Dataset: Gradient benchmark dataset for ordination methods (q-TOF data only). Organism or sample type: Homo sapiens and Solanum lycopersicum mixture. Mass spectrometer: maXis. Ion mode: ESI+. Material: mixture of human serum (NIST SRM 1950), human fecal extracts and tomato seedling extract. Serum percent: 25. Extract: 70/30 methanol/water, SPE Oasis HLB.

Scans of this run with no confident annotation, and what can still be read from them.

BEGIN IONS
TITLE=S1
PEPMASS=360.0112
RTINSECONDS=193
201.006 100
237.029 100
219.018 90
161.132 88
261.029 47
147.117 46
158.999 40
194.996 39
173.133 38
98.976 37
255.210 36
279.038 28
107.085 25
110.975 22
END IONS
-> Likely metal adduct ion.

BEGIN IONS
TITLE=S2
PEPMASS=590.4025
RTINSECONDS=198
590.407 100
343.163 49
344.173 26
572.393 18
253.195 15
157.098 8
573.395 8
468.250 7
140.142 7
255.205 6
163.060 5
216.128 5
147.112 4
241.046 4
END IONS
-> Best ion formula, uncertain: C34H56NO7+.
Peak assignments: 590.407 = precursor; 572.393 = C34H54NO6+; 343.163 = C16H25NO7+•; 253.195 = C19H25+; 163.060 = C6H11O5+

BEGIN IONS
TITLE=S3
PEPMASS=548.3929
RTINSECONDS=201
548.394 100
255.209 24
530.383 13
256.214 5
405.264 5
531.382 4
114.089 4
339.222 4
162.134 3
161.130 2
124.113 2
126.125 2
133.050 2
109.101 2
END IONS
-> Best ion formula, uncertain: C32H54NO6+. This scan alone may not settle the call.
Peak assignments: 548.394 = precursor; 530.383 = C32H52NO5+; 405.264 = C24H37O5+; 255.209 = C19H27+; 133.050 = C5H9O4+; 124.113 = C8H14N+; 109.101 = C8H13+

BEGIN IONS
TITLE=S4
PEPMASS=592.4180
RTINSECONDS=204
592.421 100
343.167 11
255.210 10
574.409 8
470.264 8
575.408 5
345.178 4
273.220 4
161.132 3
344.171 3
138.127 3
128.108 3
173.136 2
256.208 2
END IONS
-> Likely formula C34H57NO7 ([M+H]+, ion C34H58NO7+).

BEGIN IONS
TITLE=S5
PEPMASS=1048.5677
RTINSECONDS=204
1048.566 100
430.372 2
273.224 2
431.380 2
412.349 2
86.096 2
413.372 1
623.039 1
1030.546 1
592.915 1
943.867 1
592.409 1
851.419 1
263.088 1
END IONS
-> Best ion formula, uncertain: C51H86NO21+. This scan alone may not settle the call.

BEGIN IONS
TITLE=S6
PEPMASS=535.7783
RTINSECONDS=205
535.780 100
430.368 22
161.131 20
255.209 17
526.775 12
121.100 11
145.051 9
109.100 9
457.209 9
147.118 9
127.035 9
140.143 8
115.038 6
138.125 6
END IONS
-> Low-mass fragments fit 140.143 C9H18N+, 115.038 C5H7O3+.

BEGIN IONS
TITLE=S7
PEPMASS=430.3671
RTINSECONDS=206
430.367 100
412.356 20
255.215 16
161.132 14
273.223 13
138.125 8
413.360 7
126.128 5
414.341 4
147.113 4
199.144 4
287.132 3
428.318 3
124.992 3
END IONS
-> Composition C28H48NO2+; not identified further.

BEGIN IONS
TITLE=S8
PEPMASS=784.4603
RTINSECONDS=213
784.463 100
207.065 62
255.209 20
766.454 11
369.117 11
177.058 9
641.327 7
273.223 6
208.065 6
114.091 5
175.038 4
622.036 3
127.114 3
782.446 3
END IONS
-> Likely formula C44H65NO11 ([M+H]+, ion C44H66NO11+).
Possible structures for C44H65NO11 [M+H]+ (probability): COc1cc(C=CC(=O)OCC2OC(OC3CCC4(C)C(CCC5C4CCC4(C)C5CC5OC6(CCC(C)CN6)C(C)C54)C3)C(O)C(O)C2O)cc(OC)c1O (in silico): 20%; not listed: 80%
Peak assignments: 784.463 = precursor; 766.454 = C44H64NO10+; 641.327 = C36H49O10+; 369.117 = C17H21O9+; 255.209 = C19H27+; 207.065 = C11H11O4+; 177.058 = C13H7N+•; 175.038 = C10H7O3+; 114.091 = C6H12NO+

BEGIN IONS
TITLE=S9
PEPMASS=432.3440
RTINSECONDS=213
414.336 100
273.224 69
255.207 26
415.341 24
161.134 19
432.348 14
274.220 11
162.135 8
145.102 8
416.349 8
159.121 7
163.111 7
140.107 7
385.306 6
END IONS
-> Best ion formula, uncertain: C27H46NO3+. This scan alone may not settle the call.

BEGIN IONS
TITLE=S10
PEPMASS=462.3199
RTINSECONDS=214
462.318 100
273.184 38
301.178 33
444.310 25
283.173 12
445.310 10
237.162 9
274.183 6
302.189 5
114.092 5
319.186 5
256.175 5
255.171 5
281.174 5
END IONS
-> Best ion formula, uncertain: C27H44NO5+.
Possible structures for C27H43NO5 [M+H]+ (probability): CC1CCC2(NC1)OC1CC3C4COC(=O)C5CC(O)C(O)CC5(C)C4CCC3(C)C1C2C: 8%; CC1CCC2(OC1)OC1CC3C4CC(=O)C5(O)CC(N)C(O)CC5(C)C4CCC3(C)C1C2C: 7%; CC1CCC2(OC1)OC1CC3C4CC(=O)C5(O)CC(O)C(N)CC5(C)C4CCC3(C)C1C2C: 6%; not listed: 79%
Peak assignments: 462.318 = precursor; 444.310 = C27H42NO4+; 301.178 = C19H25O3+; 281.174 = C16H25O4+; 273.184 = C18H25O2+; 237.162 = C18H21+; 114.092 = C6H12NO+

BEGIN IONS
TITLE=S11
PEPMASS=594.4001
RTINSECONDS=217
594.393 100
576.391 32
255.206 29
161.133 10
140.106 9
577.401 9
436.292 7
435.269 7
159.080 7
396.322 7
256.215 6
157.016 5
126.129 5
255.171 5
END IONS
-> Precursor loses H2O to 576.391.

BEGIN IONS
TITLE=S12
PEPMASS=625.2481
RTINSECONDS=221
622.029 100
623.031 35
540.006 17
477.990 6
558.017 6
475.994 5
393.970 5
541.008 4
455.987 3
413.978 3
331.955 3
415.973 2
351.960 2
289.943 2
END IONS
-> Best ion formula, uncertain: C36H37N2O8+. Some main peaks are unassigned, so the spectrum may be mixed.

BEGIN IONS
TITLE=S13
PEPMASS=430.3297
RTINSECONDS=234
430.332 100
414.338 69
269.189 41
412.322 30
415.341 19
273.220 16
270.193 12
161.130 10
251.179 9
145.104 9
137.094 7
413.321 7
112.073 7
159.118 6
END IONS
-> Composition C27H44NO3+; not identified further. This scan alone may not settle the call.

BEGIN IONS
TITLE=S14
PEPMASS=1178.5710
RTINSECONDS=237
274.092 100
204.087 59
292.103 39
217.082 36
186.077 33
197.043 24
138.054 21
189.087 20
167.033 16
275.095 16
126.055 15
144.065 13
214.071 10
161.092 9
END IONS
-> Low-mass fragments fit 161.092 C6H13N2O3+, 144.065 C6H10NO3+, 126.055 C6H8NO2+.

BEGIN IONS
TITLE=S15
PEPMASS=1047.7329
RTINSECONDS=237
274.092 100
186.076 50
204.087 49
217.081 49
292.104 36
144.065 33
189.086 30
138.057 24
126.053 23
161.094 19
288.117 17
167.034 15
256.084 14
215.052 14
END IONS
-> Best ion formula, uncertain: C55H103N2O16+.
Possible structures for C55H102N2O16 [M+H]+ (probability): GM4 d18:1/20:0, CCCCCCCCCCCCCC=CC(O)C(COC1OC(CO)C(O)C(OC2(C(=O)O)CC(O)C(NC(C)=O)C(C(O)C(O)CO)O2)C1O)NC(=O)CCCCCCCCCCCCCCCCCCC: 16%; GM4 d20:1/18:0, CCCCCCCCCCCCCCCC=CC(O)C(COC1OC(CO)C(O)C(OC2(C(=O)O)CC(O)C(NC(C)=O)C(C(O)C(O)CO)O2)C1O)NC(=O)CCCCCCCCCCCCCCCCC: 6%; not listed: 78%
Peak assignments: 292.104 = C14H16N2O5+•; 274.092 = C11H16NO7+; 256.084 = C14H12N2O3+•; 217.081 = C8H13N2O5+; 204.087 = C8H14NO5+; 189.086 = C7H13N2O4+; 186.076 = C8H12NO4+; 167.034 = C8H7O4+; 144.065 = C6H10NO3+

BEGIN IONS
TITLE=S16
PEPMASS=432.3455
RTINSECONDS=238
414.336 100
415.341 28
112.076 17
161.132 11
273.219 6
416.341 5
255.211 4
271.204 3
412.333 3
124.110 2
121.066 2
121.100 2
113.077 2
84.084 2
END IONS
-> [M+H]+ of C27H45NO3; a weak lead is CC1CNC2C(C)C3C(CC4C5CCC6CC(O)CCC6(C)C5CCC43C)OC2(O)C1 or something close to it. Class: Steroids and steroid derivatives.
Possible structures for C27H45NO3 [M+H]+ (probability): CC1CNC2C(C)C3C(CC4C5CCC6CC(O)CCC6(C)C5CCC43C)OC2(O)C1: 24%; CC1CNC2(CC1O)OC1CC3C4CCC5CC(O)CCC5(C)C4CCC3(C)C1C2C: 6%; Peimine, CC1CCC2N(C1)CC1C3CC4C(CC(O)C5CC(O)CCC54C)C3CCC1C2(C)O: 3%; not listed: 67%
Peak assignments: 414.336 = C27H44NO2+; 273.219 = C19H29O+; 255.211 = C19H27+; 161.132 = C12H17+; 112.076 = C6H10NO+

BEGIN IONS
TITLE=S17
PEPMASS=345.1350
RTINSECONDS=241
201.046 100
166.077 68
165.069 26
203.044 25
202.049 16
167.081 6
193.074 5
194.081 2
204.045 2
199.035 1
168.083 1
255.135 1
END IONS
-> [M+H]+ of C19H21ClN2O2, probably De(carboxymethoxy) cetirizine acetic acid, O=C(O)CN1CCN(C(c2ccccc2)c2ccc(Cl)cc2)CC1. Class: Benzene and substituted derivatives.
Possible structures for C19H21ClN2O2 [M+H]+ (probability): De(carboxymethoxy) cetirizine acetic acid, O=C(O)CN1CCN(C(c2ccccc2)c2ccc(Cl)cc2)CC1: 78%; not listed: 22%
Peak assignments: 201.046 = C13H10Cl+ (*C(c1ccccc1)c1ccc(Cl)cc1); 193.074 = C7H14ClN2O2+; 166.077 = C13H10+•; 165.069 = C13H9+

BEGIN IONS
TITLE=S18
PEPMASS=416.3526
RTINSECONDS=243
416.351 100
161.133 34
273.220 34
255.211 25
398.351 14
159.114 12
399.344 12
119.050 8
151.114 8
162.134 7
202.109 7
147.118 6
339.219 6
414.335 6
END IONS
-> [M+H]+ of C27H45NO2; a weak lead is Tomatidine, CC1CCC2(NC1)OC1CC3C4CCC5CC(O)CCC5(C)C4CCC3(C)C1C2C or something close to it.

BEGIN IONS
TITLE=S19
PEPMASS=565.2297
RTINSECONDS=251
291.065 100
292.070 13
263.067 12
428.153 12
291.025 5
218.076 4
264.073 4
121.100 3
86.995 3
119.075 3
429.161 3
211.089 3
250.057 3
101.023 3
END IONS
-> [M+H]+ of C34H32N2O6; best candidate, uncertain: O=C(C=Cc1ccc2c(c1)C(C(=O)NCCc1ccc(O)cc1)C(c1ccc(O)cc1)O2)NCCc1ccc(O)cc1. This scan alone may not settle the call.
Possible structures for C34H32N2O6 [M+H]+ (probability): O=C(C=Cc1ccc2c(c1)C(C(=O)NCCc1ccc(O)cc1)C(c1ccc(O)cc1)O2)NCCc1ccc(O)cc1: 65%; not listed: 35%
Peak assignments: 428.153 = C29H20N2O2+•; 291.065 = C18H11O4+; 263.067 = C12H11N2O5+

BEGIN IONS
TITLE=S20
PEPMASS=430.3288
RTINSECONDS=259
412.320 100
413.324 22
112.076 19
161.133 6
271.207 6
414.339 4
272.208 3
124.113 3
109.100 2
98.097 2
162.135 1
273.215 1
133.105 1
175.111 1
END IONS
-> Best ion formula, uncertain: C27H44NO3+. This ion alone may not settle the call.
Peak assignments: 412.320 = C27H42NO2+; 271.207 = C19H27O+; 161.133 = C12H17+; 112.076 = C6H10NO+

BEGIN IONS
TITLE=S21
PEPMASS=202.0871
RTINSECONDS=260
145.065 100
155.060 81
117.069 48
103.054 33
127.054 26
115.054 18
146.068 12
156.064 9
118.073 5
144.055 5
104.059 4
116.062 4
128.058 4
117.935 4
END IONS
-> Low-mass fragments fit 127.054 C10H7+, 115.054 C9H7+, 103.054 C8H7+.

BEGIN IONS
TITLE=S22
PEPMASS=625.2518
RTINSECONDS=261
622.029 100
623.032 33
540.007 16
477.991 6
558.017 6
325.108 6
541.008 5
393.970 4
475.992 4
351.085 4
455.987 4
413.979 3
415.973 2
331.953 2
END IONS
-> Best ion formula, uncertain: C36H37N2O8+. Some main peaks are unassigned, so the spectrum may be mixed.

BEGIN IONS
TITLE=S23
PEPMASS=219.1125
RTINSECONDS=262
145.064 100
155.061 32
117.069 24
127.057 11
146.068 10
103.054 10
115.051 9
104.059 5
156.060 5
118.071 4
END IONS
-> Likely formula C12H14N2O2 ([M+H]+, ion C12H15N2O2+).
Possible structures (probability): CNC(=O)Oc1cccc2ccccc12 as [M+NH4]+: 9%; Phenylpiracetam, NC(=O)CN1CC(c2ccccc2)CC1=O as [M+H]+: 4%; not listed: 87%
Peak assignments: 155.061 = C10H7N2+; 145.064 = C10H9O+; 117.069 = C9H9+; 115.051 = C4H7N2O2+; 103.054 = C8H7+

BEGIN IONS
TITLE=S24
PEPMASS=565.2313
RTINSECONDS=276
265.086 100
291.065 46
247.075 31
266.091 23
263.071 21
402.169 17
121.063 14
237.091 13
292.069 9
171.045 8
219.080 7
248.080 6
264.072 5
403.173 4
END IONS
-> [M+H]+ of C34H32N2O6; a weak lead is O=C(C=Cc1ccc2c(c1)C(C(=O)NCCc1ccc(O)cc1)C(c1ccc(O)cc1)O2)NCCc1ccc(O)cc1 or something close to it.
Possible structures for C34H32N2O6 [M+H]+ (probability): O=C(C=Cc1ccc2c(c1)C(C(=O)NCCc1ccc(O)cc1)C(c1ccc(O)cc1)O2)NCCc1ccc(O)cc1: 49%; not listed: 51%
Peak assignments: 402.169 = C25H24NO4+; 291.065 = C18H11O4+; 265.086 = C17H13O3+; 247.075 = C17H11O2+; 237.091 = C16H13O2+; 219.080 = C16H11O+

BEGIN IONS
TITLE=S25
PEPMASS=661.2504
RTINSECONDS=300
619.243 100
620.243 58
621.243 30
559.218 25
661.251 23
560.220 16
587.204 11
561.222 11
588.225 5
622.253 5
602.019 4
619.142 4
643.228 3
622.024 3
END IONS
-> Precursor loses C2H2O to 619.243.

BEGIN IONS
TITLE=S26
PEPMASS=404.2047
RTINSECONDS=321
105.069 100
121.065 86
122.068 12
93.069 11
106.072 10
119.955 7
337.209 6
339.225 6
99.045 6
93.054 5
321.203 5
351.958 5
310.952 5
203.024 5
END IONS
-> Best ion formula, uncertain: C22H30NO6+. This ion alone may not settle the call.
Peak assignments: 121.065 = C8H9O+; 105.069 = C8H9+; 99.045 = C5H7O2+; 93.069 = C7H9+; 93.054 = C3H9O3+

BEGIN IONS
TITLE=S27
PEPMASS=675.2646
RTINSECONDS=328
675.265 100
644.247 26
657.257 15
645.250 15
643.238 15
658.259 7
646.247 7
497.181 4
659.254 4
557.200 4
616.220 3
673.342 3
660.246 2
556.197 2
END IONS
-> Precursor loses H2O to 657.257, CH4O to 643.238.

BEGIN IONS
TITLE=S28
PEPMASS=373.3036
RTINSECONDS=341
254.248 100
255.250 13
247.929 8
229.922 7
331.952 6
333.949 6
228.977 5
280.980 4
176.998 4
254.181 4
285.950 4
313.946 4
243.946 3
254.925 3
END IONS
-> Best ion formula, uncertain: C20H41N2O4+. This scan alone may not settle the call.
Possible structures for C20H40N2O4 [M+H]+ (probability): CCCCCCCCCCCCCC(=O)NCCN(CCO)CC(=O)O: 21%; not listed: 79%
Peak assignments: 254.248 = C16H32NO+

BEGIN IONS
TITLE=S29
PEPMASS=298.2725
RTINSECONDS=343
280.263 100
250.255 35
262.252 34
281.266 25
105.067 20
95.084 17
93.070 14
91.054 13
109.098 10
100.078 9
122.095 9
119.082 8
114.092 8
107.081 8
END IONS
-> Likely formula C18H35NO2 ([M+H]+, ion C18H36NO2+). This scan alone may not settle the call.
Peak assignments: 280.263 = C18H34NO+; 262.252 = C18H32N+; 114.092 = C6H12NO+; 93.070 = C7H9+; 91.054 = C7H7+
